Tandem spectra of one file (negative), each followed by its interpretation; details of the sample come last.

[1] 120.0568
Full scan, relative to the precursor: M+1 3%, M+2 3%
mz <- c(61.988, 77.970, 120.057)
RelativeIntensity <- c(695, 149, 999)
Ion formula C6H6N3-; adduct and structure open. A better scan would help confirm this. RT = 19.3 min Collision energy 77.

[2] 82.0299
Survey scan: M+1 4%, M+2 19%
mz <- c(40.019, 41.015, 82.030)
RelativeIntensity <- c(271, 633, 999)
Tentative composition C4H4NO-. A better scan would help confirm this. RT = 19.3 min Collision energy 77.

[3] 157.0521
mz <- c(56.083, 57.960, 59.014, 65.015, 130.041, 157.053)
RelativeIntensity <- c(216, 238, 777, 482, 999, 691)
assignment <- c(NA, NA, NA, "C3HN2- (loss of C5H4N2)", "C7H4N3- (loss of HCN)", "C8H5N4- (precursor)")
Ion C8H5N4-, likely [M-H]- of C8H6N4; structure open. (p = 0.89) The spectrum may be mixed. RT = 19.3 min Collision energy 77.
Structure candidates for C8H6N4 [M-H]-, most likely first: 5,6-dimethylpyrazine-2,3-dicarbonitrile, Cc1nc(C#N)c(C#N)nc1C (37%) | 2-(1H-imidazo[4,5-b]pyridin-2-yl)acetonitrile, N#CCc1nc2ncccc2[nH]1 (3%) | something else (60%)

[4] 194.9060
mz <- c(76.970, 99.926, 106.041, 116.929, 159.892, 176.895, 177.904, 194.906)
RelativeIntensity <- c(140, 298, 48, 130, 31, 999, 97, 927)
Likely inorganic or metal-containing ion. (p = 0.80). RT = 19.4 min Collision energy 77.

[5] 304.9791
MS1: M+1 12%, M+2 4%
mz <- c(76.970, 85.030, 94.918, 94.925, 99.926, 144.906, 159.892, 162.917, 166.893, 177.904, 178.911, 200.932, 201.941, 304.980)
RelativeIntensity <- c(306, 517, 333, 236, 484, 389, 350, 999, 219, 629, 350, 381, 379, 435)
Likely inorganic or metal-containing ion. (p = 0.80). RT = 19.4 min Collision energy 77.

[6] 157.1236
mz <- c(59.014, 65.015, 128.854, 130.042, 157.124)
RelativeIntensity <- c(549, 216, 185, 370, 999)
Ion C9H17O2-, likely [M-H]- of C9H18O2; structure open. The spectrum may be mixed. RT = 19.4 min Collision energy 77.

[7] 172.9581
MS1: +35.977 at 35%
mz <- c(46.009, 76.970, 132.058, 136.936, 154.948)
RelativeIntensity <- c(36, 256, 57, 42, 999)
assignment <- c(NA, "CHO2S- (loss of CH4O3S)", NA, "C2HO3S2- (loss of 2 H2O)", "C2H3O4S2- (loss of H2O)")
Tentative composition C2H5O5S2-. A better scan would help confirm this. (p = 0.84). RT = 19.4 min Collision energy 77.

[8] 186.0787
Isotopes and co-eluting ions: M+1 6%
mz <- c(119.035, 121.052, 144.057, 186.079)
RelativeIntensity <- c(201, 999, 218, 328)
assignment <- c(NA, "C5H5N4- (loss of C4H3N)", "C8H6N3- (loss of CH2N2)", "C9H8N5- (precursor)")
Ion C9H8N5-, likely [M-H]- of C9H9N5; structure open. (p = 0.75). RT = 19.4 min Collision energy 77.
Structure candidates for C9H9N5 [M-H]-, most likely first: 5-prop-1-ynyl-5H-pyrrolo[2,3-d]pyrimidine-2,4-diamine, CC#CC1C=Nc2nc(N)nc(N)c21 (8%) | 1-(3-aminoisoindol-1-ylidene)guanidine, N=C(N)N=C1N=C(N)c2ccccc21 (3%) | something else (89%)

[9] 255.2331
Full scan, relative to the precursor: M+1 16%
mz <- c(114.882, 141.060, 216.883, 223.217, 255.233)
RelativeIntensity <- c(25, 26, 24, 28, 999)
Ion formula C16H31O2-; adduct and structure open. RT = 19.4 min Collision energy 77.

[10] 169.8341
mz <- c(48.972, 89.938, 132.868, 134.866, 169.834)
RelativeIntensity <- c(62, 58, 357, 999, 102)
Likely inorganic or metal-containing ion. (p = 0.65). RT = 19.4 min Collision energy 77.

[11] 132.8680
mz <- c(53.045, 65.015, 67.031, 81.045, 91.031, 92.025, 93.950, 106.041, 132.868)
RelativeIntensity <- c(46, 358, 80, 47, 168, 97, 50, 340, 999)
Not annotated. The spectrum may be mixed. RT = 19.4 min Collision energy 77.

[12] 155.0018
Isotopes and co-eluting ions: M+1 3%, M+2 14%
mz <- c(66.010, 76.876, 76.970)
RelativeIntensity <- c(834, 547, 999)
Tentative composition C3H7O5S-. A better scan would help confirm this. RT = 19.4 min Collision energy 77.

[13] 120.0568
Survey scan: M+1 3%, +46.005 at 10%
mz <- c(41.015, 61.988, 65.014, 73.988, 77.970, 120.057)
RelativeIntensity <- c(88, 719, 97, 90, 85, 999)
Ion formula C6H6N3-; adduct and structure open. A better scan would help confirm this. RT = 19.4 min Collision energy 77.

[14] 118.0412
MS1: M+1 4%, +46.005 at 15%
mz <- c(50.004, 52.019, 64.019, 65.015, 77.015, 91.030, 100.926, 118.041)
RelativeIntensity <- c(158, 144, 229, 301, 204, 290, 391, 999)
assignment <- c("C3N- (loss of C3H4N2)", "C3H2N- (loss of C3H2N2)", "C4H2N- (loss of C2H2N2)", "C3HN2- (loss of C3H3N)", "C4HN2- (loss of C2H3N)", "C5H3N2- (loss of HCN)", NA, "C6H4N3- (precursor)")
Ion C6H4N3-, likely [M-H]- of C6H5N3; structure open. (p = 0.98). RT = 19.4 min Collision energy 77.
Structure candidates for C6H5N3 [M-H]-, most likely first: 5H-pyrrolo[2,3-b]pyrazine, c1cnc2[nH]ccc2n1 (7%) | propane-1,1,3-tricarbonitrile, N#CCCC(C#N)C#N (5%) | Pyrazolopyrimidine, c1cnc2ccnn2c1 (3%) | something else (85%)

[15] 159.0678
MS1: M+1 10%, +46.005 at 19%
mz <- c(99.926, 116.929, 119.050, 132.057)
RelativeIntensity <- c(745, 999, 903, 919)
assignment <- c(NA, NA, "C6H5N3-•", "C7H6N3- (loss of HCN)")
Tentative composition C8H7N4-. (p = 0.74). RT = 19.4 min Collision energy 77.

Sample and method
Mass spectrometer: Thermo Orbitrap Exploris 240
Preparation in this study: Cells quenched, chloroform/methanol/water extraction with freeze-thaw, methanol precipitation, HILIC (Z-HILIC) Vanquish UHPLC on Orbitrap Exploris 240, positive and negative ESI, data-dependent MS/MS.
Run type: pooled QC
Run details: material: Bacterial cells
Title: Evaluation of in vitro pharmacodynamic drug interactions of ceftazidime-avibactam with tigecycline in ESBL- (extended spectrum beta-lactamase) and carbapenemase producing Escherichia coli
